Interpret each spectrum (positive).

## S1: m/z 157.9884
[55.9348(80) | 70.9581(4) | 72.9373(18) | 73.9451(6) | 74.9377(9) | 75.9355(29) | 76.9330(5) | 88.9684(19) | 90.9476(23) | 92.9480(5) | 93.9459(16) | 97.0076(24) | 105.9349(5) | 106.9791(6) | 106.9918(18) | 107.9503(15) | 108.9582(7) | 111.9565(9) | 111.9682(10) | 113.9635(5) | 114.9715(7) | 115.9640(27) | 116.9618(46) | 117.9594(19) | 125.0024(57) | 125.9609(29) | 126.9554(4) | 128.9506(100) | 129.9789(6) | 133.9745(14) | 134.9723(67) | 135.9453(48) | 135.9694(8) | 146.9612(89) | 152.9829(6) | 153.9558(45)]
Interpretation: Reads as inorganic or metal-containing ion. (p = 0.80). Elutes at 15 s.

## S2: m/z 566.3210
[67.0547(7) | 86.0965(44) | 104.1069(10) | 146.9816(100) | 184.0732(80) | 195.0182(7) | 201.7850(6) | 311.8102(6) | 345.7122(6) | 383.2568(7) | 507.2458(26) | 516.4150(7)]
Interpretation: C28H50NNaO7P+; most likely C28H50NO7P as [M+Na]+. No structure assigned. This scan alone may not settle the call. (p = 0.87). Elutes at 402 s.
Fragment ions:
  507.2458: C25H41NaO7P+ (C3H9N lost)
  195.0182: C7H9NaO3P+
  146.9816: C2H5NaO4P+
  104.1069: C5H14NO+
  86.0965: C5H12N+
  67.0547: C5H7+

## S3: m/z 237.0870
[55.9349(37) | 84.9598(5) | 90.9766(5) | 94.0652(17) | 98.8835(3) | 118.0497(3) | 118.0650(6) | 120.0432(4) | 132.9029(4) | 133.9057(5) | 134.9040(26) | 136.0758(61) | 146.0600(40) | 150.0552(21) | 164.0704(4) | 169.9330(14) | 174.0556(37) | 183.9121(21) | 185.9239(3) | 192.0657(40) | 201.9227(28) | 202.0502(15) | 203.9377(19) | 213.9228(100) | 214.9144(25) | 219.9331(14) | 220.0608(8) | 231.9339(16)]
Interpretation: Tentatively Formylkynurenine, NC(CC(=O)c1ccccc1NC=O)C(=O)O (C11H12N2O4, [M+H]+). Much of the strong signal is not assigned to this ion. Elutes at 32 s.

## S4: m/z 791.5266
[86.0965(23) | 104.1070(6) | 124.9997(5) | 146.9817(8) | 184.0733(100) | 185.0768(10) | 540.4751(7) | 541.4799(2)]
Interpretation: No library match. Formula: undetermined. Elutes at 505 s.

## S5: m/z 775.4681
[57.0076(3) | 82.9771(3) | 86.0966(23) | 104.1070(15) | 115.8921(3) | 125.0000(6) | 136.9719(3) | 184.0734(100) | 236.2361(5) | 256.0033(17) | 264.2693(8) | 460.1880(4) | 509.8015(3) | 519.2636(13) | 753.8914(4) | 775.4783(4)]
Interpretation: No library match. Formula: undetermined. Elutes at 486 s.

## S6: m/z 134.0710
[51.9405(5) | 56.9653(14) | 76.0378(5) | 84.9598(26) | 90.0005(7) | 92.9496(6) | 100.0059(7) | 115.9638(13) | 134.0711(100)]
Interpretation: Ion formula probably C7H8N3+. Elutes at 228 s.

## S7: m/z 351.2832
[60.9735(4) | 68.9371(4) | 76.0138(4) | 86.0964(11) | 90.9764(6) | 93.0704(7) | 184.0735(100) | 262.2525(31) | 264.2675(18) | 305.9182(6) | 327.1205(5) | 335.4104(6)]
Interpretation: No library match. Formula: undetermined. Elutes at 472 s.

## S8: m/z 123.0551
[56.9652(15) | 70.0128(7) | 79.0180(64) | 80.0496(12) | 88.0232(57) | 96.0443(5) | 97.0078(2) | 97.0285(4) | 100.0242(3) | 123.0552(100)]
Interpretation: C6H7N2O+; most likely C6H6N2O as [M+H]+. No structure assigned. Elutes at 17 s.

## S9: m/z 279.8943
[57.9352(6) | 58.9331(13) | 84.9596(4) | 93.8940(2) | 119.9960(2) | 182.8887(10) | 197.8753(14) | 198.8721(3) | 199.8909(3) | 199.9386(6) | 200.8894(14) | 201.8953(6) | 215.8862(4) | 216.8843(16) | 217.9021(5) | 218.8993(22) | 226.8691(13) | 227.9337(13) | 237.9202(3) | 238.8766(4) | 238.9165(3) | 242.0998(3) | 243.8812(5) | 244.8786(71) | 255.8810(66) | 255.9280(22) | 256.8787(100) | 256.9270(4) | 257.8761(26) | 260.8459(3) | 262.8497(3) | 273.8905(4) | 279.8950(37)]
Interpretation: Reads as inorganic or metal-containing ion. (p = 0.80). Elutes at 13 s.

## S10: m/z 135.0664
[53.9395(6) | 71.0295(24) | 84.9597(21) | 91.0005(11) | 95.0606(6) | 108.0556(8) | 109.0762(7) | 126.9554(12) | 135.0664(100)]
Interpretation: Ion formula probably C6H7N4+. Elutes at 301 s.

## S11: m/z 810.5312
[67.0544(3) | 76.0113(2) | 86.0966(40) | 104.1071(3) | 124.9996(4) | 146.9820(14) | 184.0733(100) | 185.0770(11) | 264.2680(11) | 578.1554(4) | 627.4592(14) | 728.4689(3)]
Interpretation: C44H77NO10P+; most likely C44H76NO10P as [M+H]+. No structure assigned. (p = 0.89). Elutes at 498 s.
Fragment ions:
  264.2680: C18H34N+
  184.0733: C5H15NO4P+
  86.0966: C5H12N+
Chance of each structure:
  CCCCCCCCCCCCCCCC(=O)OCC(COP(=O)([O-])OCC[N+](C)(C)C)OC(=O)CCCC=CCC1C=CC(=O)C1=CC1OC1CCCCC as [M+H]+, p=0.04
  CCCCCC=CC=CC(=O)CCCCCCCC(=O)OC(COC(=O)CCCCCCCCc1oc(CCC)c(C)c1C)COP(=O)(O)OCC[N+](C)(C)C as [M+H]+, p=0.03
  CCC=CCC(O)C=CC=CCCCCCCCC(=O)OC(COC(=O)CCCCCCCCc1oc(CCC)c(C)c1C)COP(=O)(O)OCC[N+](C)(C)C as [M+H]+, p=0.03
  CCC=CCC(O)C=CC=CCCCCCCCC(=O)OCC(COP(=O)(O)OCC[N+](C)(C)C)OC(=O)CCCCCCCCc1oc(CCC)c(C)c1C as [M+H]+, p=0.03
  other, p=0.87

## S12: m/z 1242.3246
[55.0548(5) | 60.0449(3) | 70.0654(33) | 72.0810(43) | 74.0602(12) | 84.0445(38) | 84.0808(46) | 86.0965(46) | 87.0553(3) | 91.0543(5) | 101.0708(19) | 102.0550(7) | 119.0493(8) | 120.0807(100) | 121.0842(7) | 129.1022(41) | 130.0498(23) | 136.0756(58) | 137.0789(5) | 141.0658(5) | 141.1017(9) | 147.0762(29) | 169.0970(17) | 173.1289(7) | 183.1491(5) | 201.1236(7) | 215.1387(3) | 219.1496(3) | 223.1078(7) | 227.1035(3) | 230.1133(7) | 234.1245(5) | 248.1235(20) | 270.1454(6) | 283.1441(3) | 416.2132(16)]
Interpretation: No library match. Formula: undetermined. Elutes at 402 s.

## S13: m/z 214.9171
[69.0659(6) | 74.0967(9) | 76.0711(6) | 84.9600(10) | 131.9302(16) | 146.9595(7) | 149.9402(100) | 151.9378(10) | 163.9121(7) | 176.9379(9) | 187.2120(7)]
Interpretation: Reads as inorganic or metal-containing ion. (p = 0.80). Elutes at 351 s.

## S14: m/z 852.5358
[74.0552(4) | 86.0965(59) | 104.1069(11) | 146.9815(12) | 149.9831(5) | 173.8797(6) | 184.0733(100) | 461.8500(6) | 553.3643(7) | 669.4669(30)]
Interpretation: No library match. Formula: undetermined. Elutes at 508 s.

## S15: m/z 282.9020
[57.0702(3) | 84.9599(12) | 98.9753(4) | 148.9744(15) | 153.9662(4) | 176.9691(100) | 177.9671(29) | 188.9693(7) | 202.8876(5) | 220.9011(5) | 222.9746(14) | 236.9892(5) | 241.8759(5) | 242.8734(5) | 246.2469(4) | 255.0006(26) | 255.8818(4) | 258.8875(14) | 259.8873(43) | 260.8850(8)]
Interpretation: Reads as inorganic or metal-containing ion. (p = 0.80). Elutes at 14 s.

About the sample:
MS platform: Q Exactive
Run details: run type: blank; method: Kinetex 1.7 um C18
Dataset: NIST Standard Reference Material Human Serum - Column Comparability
